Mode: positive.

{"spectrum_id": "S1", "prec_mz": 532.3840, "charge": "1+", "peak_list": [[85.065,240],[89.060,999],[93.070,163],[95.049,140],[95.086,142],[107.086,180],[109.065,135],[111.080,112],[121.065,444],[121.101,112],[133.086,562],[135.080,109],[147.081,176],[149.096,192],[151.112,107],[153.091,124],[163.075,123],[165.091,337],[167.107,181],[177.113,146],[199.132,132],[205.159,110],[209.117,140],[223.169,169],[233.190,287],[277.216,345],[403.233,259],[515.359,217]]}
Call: [M+NH4]+ of C28H50O8; best candidate, uncertain: CC(C)(C)CC(C)(C)c1ccc(OCCOCCOCCOCCOCCOCCOCCO)cc1. Likely class: Benzene and substituted derivatives. Confidence 0.68. RT = 10.5 min.
Peak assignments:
85.065 C5H9O+
93.070 C7H9+
95.049 C6H7O+
95.086 C7H11+
107.086 C8H11+
109.065 C7H9O+
111.080 C7H11O+
121.065 C8H9O+
135.080 C9H11O+
147.081 C10H11O+
149.096 C10H13O+
151.112 C10H15O+
153.091 C9H13O2+
163.075 C10H11O2+
165.091 C10H13O2+
167.107 C10H15O2+
199.132 C11H19O3+
205.159 C14H21O+
209.117 C12H17O3+
223.169 C14H23O2+
233.190 C16H25O+
277.216 C18H29O2+
403.233 C20H35O8+
515.359 C28H51O8+
Chance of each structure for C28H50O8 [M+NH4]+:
CC(C)(C)CC(C)(C)c1ccc(OCCOCCOCCOCCOCCOCCOCCO)cc1: 68%
none of these: 32%

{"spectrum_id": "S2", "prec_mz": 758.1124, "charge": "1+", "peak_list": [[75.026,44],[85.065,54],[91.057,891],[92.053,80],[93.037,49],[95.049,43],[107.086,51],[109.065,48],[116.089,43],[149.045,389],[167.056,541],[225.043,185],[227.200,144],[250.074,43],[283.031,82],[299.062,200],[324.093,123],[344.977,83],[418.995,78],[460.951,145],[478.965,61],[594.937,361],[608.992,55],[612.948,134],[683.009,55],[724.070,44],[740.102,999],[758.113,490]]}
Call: Neutral losses: H2O to 740.102. Small ions: 107.086 C8H11+, 85.065 C5H9O+. RT = 10.5 min

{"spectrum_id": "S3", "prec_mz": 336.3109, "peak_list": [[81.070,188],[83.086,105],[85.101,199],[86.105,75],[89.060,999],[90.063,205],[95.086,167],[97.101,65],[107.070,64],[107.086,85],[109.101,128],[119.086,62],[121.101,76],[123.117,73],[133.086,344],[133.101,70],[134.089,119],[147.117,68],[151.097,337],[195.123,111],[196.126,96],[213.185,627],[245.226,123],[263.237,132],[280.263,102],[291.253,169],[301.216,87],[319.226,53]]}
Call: Likely Triethylene Glycol Monododecyl Ether, CCCCCCCCCCCCOCCOCCOCCO or a close isomer (C18H38O4, [M+NH4]+). Confidence 0.86. RT = 10.4 min.
Peak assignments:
81.070 C6H9+
83.086 C6H11+
85.101 C6H13+
95.086 C7H11+
97.101 C7H13+
107.070 C4H11O3+
107.086 C8H11+
109.101 C8H13+
119.086 C9H11+
123.117 C9H15+
147.117 C11H15+
151.097 C6H15O4+
291.253 C16H35O4+
Chance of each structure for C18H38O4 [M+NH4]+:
Triethylene Glycol Monododecyl Ether, CCCCCCCCCCCCOCCOCCOCCO: 43%
none of these: 57%

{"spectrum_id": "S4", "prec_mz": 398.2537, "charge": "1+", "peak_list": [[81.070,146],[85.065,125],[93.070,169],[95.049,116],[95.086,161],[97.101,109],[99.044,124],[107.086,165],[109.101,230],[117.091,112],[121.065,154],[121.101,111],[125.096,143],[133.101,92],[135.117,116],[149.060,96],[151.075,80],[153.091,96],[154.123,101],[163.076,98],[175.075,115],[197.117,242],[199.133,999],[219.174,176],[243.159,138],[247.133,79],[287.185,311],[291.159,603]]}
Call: Likely formula C21H32O6 ([M+NH4]+, ion C21H36NO6+). Confidence 0.82. RT = 10.4 min.
Peak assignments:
81.070 C6H9+
85.065 C5H9O+
93.070 C7H9+
95.049 C6H7O+
95.086 C7H11+
97.101 C7H13+
99.044 C5H7O2+
107.086 C8H11+
109.101 C8H13+
117.091 C6H13O2+
121.065 C8H9O+
125.096 C8H13O+
135.117 C10H15+
149.060 C9H9O2+
151.075 C9H11O2+
153.091 C9H13O2+
154.123 C9H16NO+
163.076 C10H11O2+
175.075 C11H11O2+
197.117 C11H17O3+
199.133 C11H19O3+
219.174 C15H23O+
243.159 C13H23O4+
287.185 C15H27O5+

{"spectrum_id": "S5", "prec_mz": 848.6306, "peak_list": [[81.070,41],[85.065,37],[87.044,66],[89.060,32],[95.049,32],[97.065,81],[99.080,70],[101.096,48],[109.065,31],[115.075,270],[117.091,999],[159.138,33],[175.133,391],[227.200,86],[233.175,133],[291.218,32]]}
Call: Likely CC(O)COC(C)COC(C)COC(C)COC(C)COC(C)COC(C)COC(C)COC(C)COC(C)COC(C)COC(C)COC(C)COC(C)CO (C42H86O15, [M+NH4]+). Likely class: Organooxygen compounds. Confidence 0.76. RT = 10.4 min.
Peak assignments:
81.070 C6H9+
87.044 C4H7O2+
97.065 C6H9O+
99.080 C6H11O+
101.096 C6H13O+
115.075 C6H11O2+
117.091 C6H13O2+
175.133 C9H19O3+
227.200 C14H27O2+
233.175 C12H25O4+
Chance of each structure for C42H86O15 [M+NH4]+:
CC(O)COC(C)COC(C)COC(C)COC(C)COC(C)COC(C)COC(C)COC(C)COC(C)COC(C)COC(C)COC(C)COC(C)CO: 76%
none of these: 24%

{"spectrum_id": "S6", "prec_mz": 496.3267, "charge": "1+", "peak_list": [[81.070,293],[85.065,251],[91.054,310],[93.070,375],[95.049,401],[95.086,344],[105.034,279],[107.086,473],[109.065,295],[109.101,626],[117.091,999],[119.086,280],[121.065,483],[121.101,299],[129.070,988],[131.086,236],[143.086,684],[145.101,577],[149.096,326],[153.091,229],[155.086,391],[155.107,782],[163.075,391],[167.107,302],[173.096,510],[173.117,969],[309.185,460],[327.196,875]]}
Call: Likely formula C27H42O7 ([M+NH4]+, ion C27H46NO7+). Confidence 0.83. RT = 10.5 min.
Peak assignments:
81.070 C6H9+
85.065 C5H9O+
91.054 C7H7+
93.070 C7H9+
95.049 C6H7O+
95.086 C7H11+
105.034 C7H5O+
107.086 C8H11+
109.065 C7H9O+
109.101 C8H13+
117.091 C6H13O2+
119.086 C9H11+
121.065 C8H9O+
129.070 C10H9+
131.086 C10H11+
143.086 C11H11+
145.101 C11H13+
149.096 C10H13O+
153.091 C9H13O2+
155.086 C12H11+
155.107 C9H15O2+
163.075 C10H11O2+
167.107 C10H15O2+
173.096 C12H13O+
173.117 C9H17O3+

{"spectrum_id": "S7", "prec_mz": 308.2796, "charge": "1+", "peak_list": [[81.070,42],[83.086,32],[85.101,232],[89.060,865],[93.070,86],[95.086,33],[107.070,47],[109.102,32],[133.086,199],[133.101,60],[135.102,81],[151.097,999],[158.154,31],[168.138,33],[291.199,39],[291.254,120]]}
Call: Tentatively 2-[2-(2-decoxyethoxy)ethoxy]ethanol, CCCCCCCCCCOCCOCCOCCO or a related isomer (C16H34O4, [M+NH4]+). Likely class: Organooxygen compounds. Confidence 0.54. RT = 10.4 min.
Peak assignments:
81.070 C6H9+
85.101 C6H13+
93.070 C7H9+
107.070 C4H11O3+
135.102 C6H15O3+
151.097 C6H15O4+
291.254 C16H35O4+
Chance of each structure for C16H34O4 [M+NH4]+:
2-[2-(2-decoxyethoxy)ethoxy]ethanol, CCCCCCCCCCOCCOCCOCCO: 54%
2-[2-[2-(8-methylnonoxy)ethoxy]ethoxy]ethanol, CC(C)CCCCCCCOCCOCCOCCO: 11%
none of these: 35%

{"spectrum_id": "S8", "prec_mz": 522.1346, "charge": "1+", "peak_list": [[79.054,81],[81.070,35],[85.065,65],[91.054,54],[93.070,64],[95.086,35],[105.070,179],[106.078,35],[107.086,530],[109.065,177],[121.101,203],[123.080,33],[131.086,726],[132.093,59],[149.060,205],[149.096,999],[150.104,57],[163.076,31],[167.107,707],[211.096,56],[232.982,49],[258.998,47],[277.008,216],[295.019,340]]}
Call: Small ions: 167.107 C10H15O2+, 149.096 C10H13O+, 131.086 C10H11+, 109.065 C7H9O+, 107.086 C8H11+, 105.070 C8H9+, 93.070 C7H9+, 91.054 C7H7+, 85.065 C5H9O+, 79.054 C6H7+. Tentative formulas, best first: C18H30NNaO13P+ (100% of fragment height). RT = 10.4 min

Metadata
Source given for the study: environmental samples
Instrument: Q Exactive
Study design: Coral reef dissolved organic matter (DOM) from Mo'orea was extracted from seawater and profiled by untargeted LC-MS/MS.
Method: Q Exactive LC-MS/MS, PPL extract
Setting: coral reef, Mo'orea
Material: seawater DOM (PPL extract)
Study: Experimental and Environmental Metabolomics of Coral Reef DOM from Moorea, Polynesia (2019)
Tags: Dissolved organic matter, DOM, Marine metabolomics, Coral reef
